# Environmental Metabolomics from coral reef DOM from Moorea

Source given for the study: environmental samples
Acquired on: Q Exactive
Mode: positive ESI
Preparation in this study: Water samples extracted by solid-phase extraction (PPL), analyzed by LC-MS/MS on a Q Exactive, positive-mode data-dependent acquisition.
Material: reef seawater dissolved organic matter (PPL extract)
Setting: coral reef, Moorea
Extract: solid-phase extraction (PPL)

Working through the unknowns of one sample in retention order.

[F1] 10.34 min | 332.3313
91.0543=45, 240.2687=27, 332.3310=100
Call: [M]+ of C23H42N: Benzyl-dimethyl-tetradecylammonium, CCCCCCCCCCCCCC[N+](C)(C)Cc1ccccc1, or an isomer much like it. Class: Benzene and substituted derivatives. Estimated probability 0.97.
Annotated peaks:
  m/z 91.0543 C7H7+
  m/z 240.2687 C16H34N+ (loss of C7H8)
  m/z 332.3310 C23H42N+ (precursor)
Ranked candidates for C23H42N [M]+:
  Benzyl-dimethyl-tetradecylammonium, CCCCCCCCCCCCCC[N+](C)(C)Cc1ccccc1 (0.97)
  none of these (0.03)

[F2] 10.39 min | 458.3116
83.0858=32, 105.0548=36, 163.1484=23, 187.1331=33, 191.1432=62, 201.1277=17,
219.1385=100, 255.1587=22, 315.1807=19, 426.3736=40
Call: C24H44NO7+; most likely C24H40O7 as [M+NH4]+. No structure assigned. Estimated probability 0.82.
Annotated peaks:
  m/z 83.0858 C6H11+
  m/z 105.0548 C4H9O3+
  m/z 163.1484 C12H19+
  m/z 187.1331 C10H19O3+
  m/z 191.1432 C13H19O+
  m/z 201.1277 C14H17O+
  m/z 219.1385 C14H19O2+
  m/z 255.1587 C14H23O4+
  m/z 315.1807 C16H27O6+ (loss of C8H17NO)

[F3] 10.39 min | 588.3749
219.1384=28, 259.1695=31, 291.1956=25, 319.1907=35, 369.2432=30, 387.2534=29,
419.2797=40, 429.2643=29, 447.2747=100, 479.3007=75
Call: Best ion formula, uncertain: C30H54NO10+. Estimated probability 0.75.
Annotated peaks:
  m/z 219.1384 C14H19O2+
  m/z 259.1695 C17H23O2+
  m/z 291.1956 C18H27O3+
  m/z 319.1907 C19H27O4+
  m/z 479.3007 C27H43O7+ (loss of C3H11NO3)

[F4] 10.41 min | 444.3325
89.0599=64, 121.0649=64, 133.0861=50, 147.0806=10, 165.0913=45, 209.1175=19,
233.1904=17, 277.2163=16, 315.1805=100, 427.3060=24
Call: [M+NH4]+ of C24H42O6, probably CC(C)(C)CC(C)(C)c1ccc(OCCOCCOCCOCCOCCO)cc1. Class: Benzene and substituted derivatives. Estimated probability 0.77.
Annotated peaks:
  m/z 121.0649 C8H9O+
  m/z 147.0806 C10H11O+
  m/z 165.0913 C10H13O2+
  m/z 209.1175 C12H17O3+
  m/z 233.1904 C16H25O+ (*CCOc1ccc(C(C)(C)CC(C)(C)C)cc1)
  m/z 315.1805 C16H27O6+ (*c1ccc(OCCOCCOCCOCCOCCO)cc1)
  m/z 427.3060 C24H43O6+ (loss of NH3)
Ranked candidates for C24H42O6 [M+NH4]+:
  CC(C)(C)CC(C)(C)c1ccc(OCCOCCOCCOCCOCCO)cc1 (0.77)
  none of these (0.23)

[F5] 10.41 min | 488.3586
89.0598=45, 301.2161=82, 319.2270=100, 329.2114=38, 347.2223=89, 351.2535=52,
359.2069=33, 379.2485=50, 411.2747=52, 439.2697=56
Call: Ion formula C26H50NO7+; adduct and structure open. This scan alone may not settle the call. Much of the strong signal is not assigned to this ion.

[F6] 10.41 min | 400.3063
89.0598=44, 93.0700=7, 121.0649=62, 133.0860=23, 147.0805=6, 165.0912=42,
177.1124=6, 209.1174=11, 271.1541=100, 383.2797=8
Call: [M+NH4]+ of C22H38O5, probably Triton X-45(n=4), CC(C)(C)CC(C)(C)c1ccc(OCCOCCOCCOCCO)cc1. Class: Benzene and substituted derivatives. Estimated probability 0.79.
Annotated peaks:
  m/z 93.0700 C7H9+
  m/z 121.0649 C8H9O+
  m/z 147.0805 C10H11O+
  m/z 165.0912 C10H13O2+
  m/z 209.1174 C12H17O3+ (loss of C10H25NO2)
  m/z 271.1541 C14H23O5+ (*c1ccc(OCCOCCOCCOCCO)cc1)
  m/z 383.2797 C22H39O5+ (loss of NH3)
Ranked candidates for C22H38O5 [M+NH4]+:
  Triton X-45(n=4), CC(C)(C)CC(C)(C)c1ccc(OCCOCCOCCOCCO)cc1 (0.79)
  none of these (0.21)

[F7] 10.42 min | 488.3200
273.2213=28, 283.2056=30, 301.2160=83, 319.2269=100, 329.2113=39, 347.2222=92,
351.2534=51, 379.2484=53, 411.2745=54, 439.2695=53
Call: Tentative formulas, best first: C23H47NNaO8+, score 0.10. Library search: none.

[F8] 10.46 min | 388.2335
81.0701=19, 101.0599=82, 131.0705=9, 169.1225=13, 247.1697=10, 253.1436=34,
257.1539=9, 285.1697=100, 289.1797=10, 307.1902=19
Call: C19H34NO7+; most likely C19H30O7 as [M+NH4]+. No structure assigned. Class: Carboxylic acids and derivatives. Estimated probability 0.86.
Annotated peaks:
  m/z 81.0701 C6H9+
  m/z 101.0599 C5H9O2+
  m/z 131.0705 C6H11O3+
  m/z 169.1225 C10H17O2+
  m/z 247.1697 C16H23O2+ (loss of C3H11NO5)
  m/z 253.1436 C14H21O4+ (loss of C5H13NO3)
  m/z 257.1539 C17H21O2+ (loss of C2H13NO5)
  m/z 285.1697 C15H25O5+ (loss of C4H9NO2)
  m/z 289.1797 C18H25O3+ (loss of CH9NO4)
  m/z 307.1902 C18H27O4+ (loss of CH7NO3)

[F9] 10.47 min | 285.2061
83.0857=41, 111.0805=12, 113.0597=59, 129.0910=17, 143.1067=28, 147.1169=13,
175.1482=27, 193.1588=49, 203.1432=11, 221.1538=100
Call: C16H29O4+; most likely C16H28O4 as [M+H]+. No structure assigned. Estimated probability 0.89.
Annotated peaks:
  m/z 83.0857 C6H11+
  m/z 111.0805 C7H11O+ (loss of C9H18O3)
  m/z 113.0597 C6H9O2+ (loss of C10H20O2)
  m/z 129.0910 C7H13O2+ (loss of C9H16O2)
  m/z 143.1067 C8H15O2+ (loss of C8H14O2)
  m/z 147.1169 C11H15+ (loss of C5H14O4)
  m/z 175.1482 C13H19+ (loss of C3H10O4)
  m/z 193.1588 C13H21O+ (loss of C3H8O3)
  m/z 203.1432 C14H19O+ (loss of C2H10O3)
  m/z 221.1538 C14H21O2+ (loss of C2H8O2)

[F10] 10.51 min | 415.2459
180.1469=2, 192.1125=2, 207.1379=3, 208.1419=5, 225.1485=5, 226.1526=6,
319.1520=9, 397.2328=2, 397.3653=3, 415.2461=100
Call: C23H36NaO5+; most likely C23H36O5 as [M+Na]+. No structure assigned. This ion alone may not settle the call. Estimated probability 0.79.
Annotated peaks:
  m/z 207.1379 C13H19O2+
  m/z 225.1485 C13H21O3+ (loss of C10H15NaO2)
  m/z 319.1520 C16H24NaO5+ (loss of C7H12)
  m/z 415.2461 C23H36NaO5+ (precursor)

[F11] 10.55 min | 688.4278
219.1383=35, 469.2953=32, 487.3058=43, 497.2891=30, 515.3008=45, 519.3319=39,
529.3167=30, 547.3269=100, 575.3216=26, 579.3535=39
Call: No formula scored well. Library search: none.

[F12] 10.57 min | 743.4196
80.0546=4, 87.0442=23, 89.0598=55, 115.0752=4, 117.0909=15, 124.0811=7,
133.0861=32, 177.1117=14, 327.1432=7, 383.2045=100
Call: Best ion formula, uncertain: C36H64NaO14+. This ion alone may not settle the call. Estimated probability 0.81.
Annotated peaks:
  m/z 87.0442 C4H7O2+
  m/z 89.0598 C4H9O2+
  m/z 115.0752 C6H11O2+
  m/z 117.0909 C6H13O2+
  m/z 133.0861 C6H13O3+
  m/z 177.1117 C8H17O4+
  m/z 383.2045 C18H32NaO7+

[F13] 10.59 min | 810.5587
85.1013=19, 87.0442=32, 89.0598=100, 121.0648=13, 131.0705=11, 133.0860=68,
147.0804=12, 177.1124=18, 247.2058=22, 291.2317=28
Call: [M+NH4]+ of C41H76O14; a weak lead is CCCCCCCCCc1ccc(OCCOCCOCCOCCOCCOCCOCCOCCOCCOCCOCCOCCOCCO)cc1 or something close to it. Class: Phenol ethers. Estimated probability 0.52.
Annotated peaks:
  m/z 85.1013 C6H13+
  m/z 87.0442 C4H7O2+
  m/z 89.0598 C4H9O2+
  m/z 121.0648 C8H9O+
  m/z 131.0705 C6H11O3+
  m/z 133.0860 C6H13O3+
  m/z 147.0804 C10H11O+
  m/z 177.1124 C8H17O4+
  m/z 247.2058 C17H27O+
  m/z 291.2317 C19H31O2+
Ranked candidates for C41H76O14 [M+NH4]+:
  CCCCCCCCCc1ccc(OCCOCCOCCOCCOCCOCCOCCOCCOCCOCCOCCOCCOCCO)cc1 (0.23)
  CCCCCCC(C)(C)c1ccc(OCCOCCOCCOCCOCCOCCOCCOCCOCCOCCOCCOCCOCCO)cc1 (0.05)
  CCC(C)CCC(CC)c1ccc(OCCOCCOCCOCCOCCOCCOCCOCCOCCOCCOCCOCCOCCO)cc1 (0.05)
  CCCCCC(C)(CC)c1ccc(OCCOCCOCCOCCOCCOCCOCCOCCOCCOCCOCCOCCOCCO)cc1 (0.03)
  none of these (0.64)

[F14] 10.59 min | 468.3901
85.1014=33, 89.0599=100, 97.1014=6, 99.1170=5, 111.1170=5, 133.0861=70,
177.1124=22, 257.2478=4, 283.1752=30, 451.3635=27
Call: C24H54NO7+; most likely C24H50O7 as [M+NH4]+. No structure assigned. Class: Organooxygen compounds. Estimated probability 0.82.
Annotated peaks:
  m/z 85.1014 C6H13+
  m/z 97.1014 C7H13+
  m/z 99.1170 C7H15+
  m/z 111.1170 C8H15+
  m/z 257.2478 C16H33O2+
  m/z 283.1752 C12H27O7+ (loss of C12H27N)
  m/z 451.3635 C24H51O7+ (loss of NH3)
Ranked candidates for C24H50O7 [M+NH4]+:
  Hexaethylene glycol monododecyl ether, CCCCCCCCCCCCOCCOCCOCCOCCOCCOCCO (0.38)
  CCCCCCCCCCC(C)OCCOCCOCCOCCOCCOCCO (in silico) (0.05)
  none of these (0.57)

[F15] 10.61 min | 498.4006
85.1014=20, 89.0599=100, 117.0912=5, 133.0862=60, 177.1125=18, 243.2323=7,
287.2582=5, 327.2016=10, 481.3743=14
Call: [M+NH4]+ of C25H52O8; a weak lead is CCCCCCCCCCCOCCOCCOCCOCCOCCOCCOCCO or something close to it. Class: Organooxygen compounds. Estimated probability 0.56.
Annotated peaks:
  m/z 85.1014 C6H13+
  m/z 89.0599 C4H9O2+
  m/z 117.0912 C6H13O2+
  m/z 133.0862 C6H13O3+
  m/z 177.1125 C8H17O4+
  m/z 243.2323 C15H31O2+
  m/z 327.2016 C14H31O8+ (loss of C11H25N)
  m/z 481.3743 C25H53O8+ (loss of NH3)
Ranked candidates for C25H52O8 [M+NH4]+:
  CCCCCCCCCCCOCCOCCOCCOCCOCCOCCOCCO (0.56)
  none of these (0.44)
